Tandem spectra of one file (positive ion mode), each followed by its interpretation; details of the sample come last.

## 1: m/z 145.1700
{58.066 <3%> 72.081 <30%>(C4H10N+ (loss of C4H11N)) 84.044 <15%> 84.081 <18%> 84.960 <24%> 85.963 <7%> 86.060 <9%> 86.956 <3%> 100.024 <4%> 100.076 <3%> 100.112 <100%>(C6H14N+ (loss of C2H7N)) 101.115 <10%> 103.956 <4%> 112.112 <5%> 118.967 <6%> 121.966 <15%> 122.019 <6%> 123.964 <4%> 128.019 <9%> 129.139 <4%>(C7H17N2+ (loss of CH4)) 130.050 <19%> 130.086 <7%>}
Result: Best ion formula, uncertain: C8H21N2+. It comes off at 27 s.

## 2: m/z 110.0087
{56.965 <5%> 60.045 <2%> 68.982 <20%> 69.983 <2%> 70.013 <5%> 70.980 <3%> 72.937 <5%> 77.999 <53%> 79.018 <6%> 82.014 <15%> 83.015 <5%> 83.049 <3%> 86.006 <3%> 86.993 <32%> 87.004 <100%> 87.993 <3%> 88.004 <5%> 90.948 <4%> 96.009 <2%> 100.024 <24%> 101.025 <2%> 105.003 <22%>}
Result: Reads as magnesium adduct ion (MgC3H4NO2+). It comes off at 29 s.

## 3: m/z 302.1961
{70.065 <8%>(C4H8N+) 84.081 <6%>(C5H10N+) 85.065 <4%>(C5H9O+) 85.935 <5%> 86.096 <21%>(C5H12N+) 145.049 <16%>(C6H9O4+) 162.076 <22%>(C6H12NO4+) 187.144 <11%> 201.123 <14%> 202.108 <93%>(C9H16NO4+) 203.017 <5%> 203.111 <5%> 213.982 <4%> 271.788 <5%> 302.196 <100%>(C15H28NO5+ precursor)}
Result: Best ion formula, uncertain: C15H28NO5+. It comes off at 35 s.
Ranked candidates for C15H27NO5 [M+H]+: 20% CC1(C)CC(O)CC(C)(C)N1CCOC(=O)CCC(=O)O; 9% CC1(C)CC(O)CC(C)(C)N1C(CCCC(=O)O)C(=O)O (in silico); 4% CC1(C)CC(O)CC(C)(C)N1CCOC(=O)CCOC=O; 67% not listed

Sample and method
Organism or sample type: Mus sp.
Mass spectrometer: Q Exactive
Material: small intestine lumen contents
Dataset: Mice GI lumen contents
